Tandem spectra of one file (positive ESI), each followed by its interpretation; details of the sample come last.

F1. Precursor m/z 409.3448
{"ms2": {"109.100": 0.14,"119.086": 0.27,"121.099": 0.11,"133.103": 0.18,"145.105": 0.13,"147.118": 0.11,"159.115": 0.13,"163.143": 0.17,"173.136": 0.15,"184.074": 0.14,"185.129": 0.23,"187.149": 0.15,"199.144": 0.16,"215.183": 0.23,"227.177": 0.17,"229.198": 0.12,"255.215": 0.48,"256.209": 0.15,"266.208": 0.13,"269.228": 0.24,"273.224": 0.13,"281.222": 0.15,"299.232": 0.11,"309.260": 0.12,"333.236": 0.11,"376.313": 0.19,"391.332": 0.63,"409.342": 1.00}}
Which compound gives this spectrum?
Fragments with one fitting formula: 147.118 C11H15+, 119.086 C9H11+. No formula scored well. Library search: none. tR 7.4 min.

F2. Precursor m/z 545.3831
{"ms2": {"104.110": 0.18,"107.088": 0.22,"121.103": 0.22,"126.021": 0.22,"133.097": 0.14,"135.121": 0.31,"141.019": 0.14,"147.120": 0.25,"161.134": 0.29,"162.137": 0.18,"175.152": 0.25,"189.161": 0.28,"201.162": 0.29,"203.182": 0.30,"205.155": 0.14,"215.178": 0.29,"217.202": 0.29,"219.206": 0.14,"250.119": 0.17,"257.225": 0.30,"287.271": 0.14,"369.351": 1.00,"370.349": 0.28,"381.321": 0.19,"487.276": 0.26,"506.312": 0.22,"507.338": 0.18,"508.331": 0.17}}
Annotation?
Best ion formula, uncertain: C33H53O6+. Much of the strong signal is not assigned to this ion. tR 6.7 min.

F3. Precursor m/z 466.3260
{"ms2": {"155.012": 0.07,"294.315": [1.00, "C20H40N+"],"295.319": 0.27,"312.279": 0.07,"312.320": 0.21,"313.329": 0.04,"448.303": 0.05,"463.300": 0.09,"464.309": 0.08,"466.321": 0.07}}
What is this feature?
Composition C23H49NO6P+; not identified further. This scan alone may not settle the call. tR 6.5 min.

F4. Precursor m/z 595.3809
{"ms2": {"95.085": [0.03, "C7H11+"],"130.045": 0.02,"133.064": 0.03,"137.138": 0.03,"145.104": 0.03,"147.116": 0.03,"159.120": 0.06,"161.132": [0.08, "C12H17+"],"163.084": 0.03,"188.152": 0.03,"199.142": 0.06,"201.168": 0.02,"213.165": [0.03, "C16H21+"],"219.210": 0.02,"241.197": [0.03, "C18H25+"],"243.113": 0.02,"245.225": 0.02,"255.216": 0.06,"257.220": 0.02,"283.246": 0.03,"331.170": [0.03, "C14H28NaO7+"],"365.311": 0.04,"367.334": 0.23,"368.334": 0.07,"383.324": 0.03,"385.345": 0.18,"401.342": 0.09,"595.383": [1.00, "C31H56NaO9+ precursor"]}}
Annotation?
Likely formula C31H56O9 ([M+Na]+, ion C31H56NaO9+). This ion alone may not settle the call. tR 6.5 min.

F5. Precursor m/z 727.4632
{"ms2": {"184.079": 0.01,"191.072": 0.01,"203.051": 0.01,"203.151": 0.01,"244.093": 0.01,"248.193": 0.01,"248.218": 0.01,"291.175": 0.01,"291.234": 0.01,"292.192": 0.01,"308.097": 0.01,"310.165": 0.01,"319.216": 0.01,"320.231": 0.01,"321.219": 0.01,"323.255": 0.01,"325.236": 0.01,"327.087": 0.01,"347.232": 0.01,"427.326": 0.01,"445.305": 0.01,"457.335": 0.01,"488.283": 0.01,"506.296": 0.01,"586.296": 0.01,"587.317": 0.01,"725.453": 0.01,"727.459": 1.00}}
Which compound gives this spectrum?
Best ion formula, uncertain: C37H68NaO12+. This ion alone may not settle the call. tR 6.4 min.

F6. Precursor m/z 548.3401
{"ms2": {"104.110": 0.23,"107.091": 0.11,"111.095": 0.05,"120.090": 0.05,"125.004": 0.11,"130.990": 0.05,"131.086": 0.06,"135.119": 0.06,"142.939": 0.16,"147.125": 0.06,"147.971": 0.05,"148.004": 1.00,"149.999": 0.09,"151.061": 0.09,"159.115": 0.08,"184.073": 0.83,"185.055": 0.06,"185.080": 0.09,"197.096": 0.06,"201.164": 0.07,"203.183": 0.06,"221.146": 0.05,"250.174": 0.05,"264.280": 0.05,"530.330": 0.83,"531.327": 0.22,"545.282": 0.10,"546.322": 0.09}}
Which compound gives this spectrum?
Precursor loses H2O to 530.330. Fragments with one fitting formula: 147.125 C5H15N4O+, 131.086 C10H11+. No formula scored well. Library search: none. tR 6.2 min.

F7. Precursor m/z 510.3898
{"ms2": {"98.988": 0.08,"104.108": [0.67, "C5H14NO+"],"125.002": 0.30,"155.011": [0.07, "C3H8O5P+"],"173.020": [0.06, "C3H10O6P+"],"184.073": [1.00, "C5H15NO4P+"],"185.082": 0.07,"339.287": 0.24,"340.293": 0.09,"507.279": 0.11,"507.327": 0.22,"508.320": 0.10,"510.387": [0.24, "C26H57NO6P+ precursor"]}}
Identity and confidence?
Probably LPC O-18:0, C26H56NO6P, as [M+H]+. tR 6.6 min.

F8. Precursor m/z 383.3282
{"ms2": {"107.086": [0.11, "C8H11+"],"109.101": [0.08, "C8H13+"],"119.087": [0.12, "C9H11+"],"121.102": [0.08, "C9H13+"],"133.104": 0.11,"145.101": [0.19, "C11H13+"],"147.118": [0.43, "C11H15+"],"159.116": [0.29, "C12H15+"],"161.133": [0.21, "C12H17+"],"171.120": 0.08,"173.131": [0.21, "C13H17+"],"175.146": 0.09,"185.132": [0.09, "C14H17+"],"187.150": [0.11, "C14H19+"],"199.149": [0.18, "C15H19+"],"201.165": [0.10, "C15H21+"],"203.179": [0.10, "C15H23+"],"213.163": [0.16, "C16H21+"],"215.183": 0.13,"227.179": [0.09, "C17H23+"],"231.171": 0.08,"239.178": [0.24, "C18H23+"],"241.194": [0.12, "C18H25+"],"253.195": [0.34, "C19H25+"],"254.202": 0.91,"255.207": 1.00,"256.211": 0.19,"365.321": [0.26, "C27H41+ (H2O lost)"]}}
Best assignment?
Composition C27H43O+; not identified further. Class: Steroids and steroid derivatives. tR 6.4 min.

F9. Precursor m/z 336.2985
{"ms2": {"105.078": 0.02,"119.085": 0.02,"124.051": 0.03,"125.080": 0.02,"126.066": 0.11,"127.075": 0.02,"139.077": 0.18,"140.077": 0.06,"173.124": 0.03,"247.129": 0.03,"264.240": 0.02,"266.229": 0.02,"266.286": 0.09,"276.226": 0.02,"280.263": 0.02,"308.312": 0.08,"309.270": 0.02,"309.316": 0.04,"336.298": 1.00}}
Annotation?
Best ion formula, uncertain: C20H38N3O+. This scan alone may not settle the call. tR 6.1 min.

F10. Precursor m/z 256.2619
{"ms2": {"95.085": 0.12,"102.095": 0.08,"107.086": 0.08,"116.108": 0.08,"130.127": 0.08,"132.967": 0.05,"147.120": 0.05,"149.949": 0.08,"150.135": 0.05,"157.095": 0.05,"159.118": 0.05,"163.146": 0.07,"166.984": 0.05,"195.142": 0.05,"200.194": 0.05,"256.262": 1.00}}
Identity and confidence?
Best ion formula, uncertain: C16H34NO+. This scan alone may not settle the call. tR 7.1 min.

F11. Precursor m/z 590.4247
{"ms2": {"105.071": [0.11, "C8H9+"],"121.066": [0.35, "C8H9O+"],"133.084": 0.42,"147.078": 0.21,"149.096": [0.09, "C10H13O+"],"165.092": [0.36, "C10H13O2+"],"177.115": 0.25,"189.131": 0.06,"191.100": 0.06,"194.099": 0.07,"201.171": 0.07,"209.098": [0.09, "C15H13O+"],"209.119": 0.17,"211.136": 0.08,"247.205": [1.00, "C17H27O+"],"248.200": [0.15, "C16H26NO+"],"255.159": [0.08, "C14H23O4+"],"279.161": [0.09, "C16H23O4+"],"283.188": [0.07, "C16H27O4+"],"291.230": [0.71, "C19H31O2+"],"292.239": 0.25,"399.324": 0.08,"447.253": 0.10,"573.376": 0.07,"574.439": 0.07,"587.344": 0.08,"588.236": 0.07,"588.310": 0.07}}
Which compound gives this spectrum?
Best ion formula, uncertain: C31H60NO9+. Class: Phenol ethers. tR 6.5 min.

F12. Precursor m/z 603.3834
{"ms2": {"95.086": [0.06, "C7H11+"],"162.997": 0.04,"181.011": [0.12, "C6H6NaO5+"],"184.077": 0.05,"189.164": 0.06,"199.021": [1.00, "C6H8NaO6+"],"200.027": 0.09,"217.032": [0.35, "C6H10NaO7+"],"341.259": 0.06,"341.308": [0.19, "C21H41O3+"],"342.301": 0.05,"427.338": 0.04,"445.364": 0.05}}
Best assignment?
Best ion formula, uncertain: C33H56NaO8+. tR 6.7 min.

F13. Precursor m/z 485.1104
{"ms2": {"140.960": [0.06, "CHF3NaOS+"],"167.064": 0.08,"223.066": 0.20,"224.060": 0.06,"225.005": 0.06,"225.047": 0.35,"226.022": 0.06,"226.047": 0.23,"227.040": 0.43,"228.013": 0.08,"228.044": 0.14,"229.021": 0.08,"263.043": 0.43,"283.060": 0.06,"285.033": 0.09,"287.006": 0.11,"299.065": 0.21,"300.064": 0.15,"301.055": 0.48,"302.062": 0.19,"319.107": 0.37,"320.092": 0.06,"358.064": 0.08,"375.125": 0.07,"375.170": 0.54,"376.187": 0.09,"423.312": 0.09,"485.115": [1.00, "C23H21F3N2NaO3S+ precursor"]}}
What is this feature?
Composition C23H21F3N2NaO3S+; not identified further. This ion alone may not settle the call. tR 7.1 min.

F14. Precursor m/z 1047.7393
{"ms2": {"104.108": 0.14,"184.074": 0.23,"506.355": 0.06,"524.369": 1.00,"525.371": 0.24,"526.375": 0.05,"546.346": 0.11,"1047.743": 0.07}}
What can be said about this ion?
Composition C52H109N2O14P2+; not identified further. Much of the strong signal is not assigned to this ion. tR 6.4 min.

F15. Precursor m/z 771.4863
{"ms2": {"121.066": [0.01, "C8H9O+"],"133.084": 0.03,"134.073": 0.02,"152.137": 0.02,"165.093": [0.02, "C10H13O2+"],"184.070": 0.06,"203.143": [0.02, "C14H19O+"],"220.096": [0.01, "C12H14NO3+"],"227.064": 0.01,"256.167": 0.02,"339.182": 0.02,"351.240": 0.02,"353.255": 0.02,"363.186": 0.02,"364.262": 0.03,"366.257": 0.08,"367.222": 0.04,"367.265": [0.03, "C25H35O2+"],"368.212": 0.02,"369.235": 0.02,"427.317": 0.02,"459.318": 0.01,"546.369": 0.03,"584.258": 0.02,"613.400": 0.01,"769.475": 0.01,"769.549": 0.01,"771.493": [1.00, "C40H72N2O10P+ precursor"]}}
What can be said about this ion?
Tentatively the lipid PS 34:5 (C40H68NO10P, [M+NH4]+). This scan alone may not settle the call. tR 6.4 min.

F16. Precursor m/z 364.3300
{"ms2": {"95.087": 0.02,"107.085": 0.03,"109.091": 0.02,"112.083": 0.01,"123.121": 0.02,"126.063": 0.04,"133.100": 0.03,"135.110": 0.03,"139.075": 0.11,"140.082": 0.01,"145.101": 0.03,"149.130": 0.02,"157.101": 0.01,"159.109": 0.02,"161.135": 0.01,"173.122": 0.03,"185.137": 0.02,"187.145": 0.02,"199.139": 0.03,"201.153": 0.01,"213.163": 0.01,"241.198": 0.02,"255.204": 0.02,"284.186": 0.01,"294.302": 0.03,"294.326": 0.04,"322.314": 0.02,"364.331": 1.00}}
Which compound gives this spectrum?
Fragments with one fitting formula: 95.087 C7H11+. No formula scored well. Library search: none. tR 6.6 min.

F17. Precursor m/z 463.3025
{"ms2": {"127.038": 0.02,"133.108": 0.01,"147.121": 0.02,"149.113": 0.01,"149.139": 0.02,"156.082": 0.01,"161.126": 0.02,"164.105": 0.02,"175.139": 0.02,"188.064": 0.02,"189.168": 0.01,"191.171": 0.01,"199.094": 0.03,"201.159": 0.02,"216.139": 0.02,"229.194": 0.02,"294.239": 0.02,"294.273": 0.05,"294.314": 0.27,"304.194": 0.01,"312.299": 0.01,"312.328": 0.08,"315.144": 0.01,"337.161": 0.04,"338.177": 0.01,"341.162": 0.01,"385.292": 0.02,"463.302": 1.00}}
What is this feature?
Composition C25H44NaO6+; not identified further. This ion alone may not settle the call. tR 6.5 min.

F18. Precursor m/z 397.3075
{"ms2": {"95.087": [0.25, "C7H11+"],"105.071": [0.12, "C8H9+"],"119.089": 0.18,"121.102": [0.20, "C9H13+"],"133.102": [0.23, "C10H13+"],"135.118": [0.25, "C10H15+"],"145.099": 0.16,"147.117": [0.30, "C11H15+"],"149.132": [0.13, "C11H17+"],"159.118": [0.40, "C12H15+"],"161.136": 0.28,"163.147": [0.11, "C12H19+"],"173.133": [0.28, "C13H17+"],"175.148": [0.18, "C13H19+"],"185.134": [0.15, "C14H17+"],"187.147": [0.21, "C14H19+"],"189.163": [0.21, "C14H21+"],"199.146": 0.15,"201.164": [1.00, "C15H21+"],"202.169": 0.18,"203.176": 0.11,"215.177": 0.27,"227.180": [0.18, "C17H23+"],"241.193": 0.17,"255.207": 0.36,"283.242": [0.20, "C21H31+"],"315.228": 0.14,"397.309": [0.42, "C27H41O2+ precursor"]}}
What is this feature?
Composition C27H41O2+; not identified further. Class: Steroids and steroid derivatives. This scan alone may not settle the call. tR 6.2 min.

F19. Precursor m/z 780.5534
{"ms2": {"146.981": [0.71, "C2H5NaO4P+"],"184.075": 1.00,"379.277": 0.45,"380.284": 0.14,"575.501": 0.20,"576.500": 0.09,"577.527": [0.06, "C39H70NaO+"],"597.485": 0.42,"598.489": 0.14,"599.497": 0.07,"721.481": [0.33, "C39H71NaO8P+ (C3H9N lost)"],"722.484": 0.13,"723.491": [0.09, "C39H73NaO8P+ (C3H7N lost)"],"780.552": [0.19, "C42H80NNaO8P+ precursor"]}}
Which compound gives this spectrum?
Best ion formula, uncertain: C42H80NNaO8P+. Class: Glycerophospholipids. tR 7.2 min.

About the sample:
Source given for the study: animalia
Acquired on: maXis
Preparation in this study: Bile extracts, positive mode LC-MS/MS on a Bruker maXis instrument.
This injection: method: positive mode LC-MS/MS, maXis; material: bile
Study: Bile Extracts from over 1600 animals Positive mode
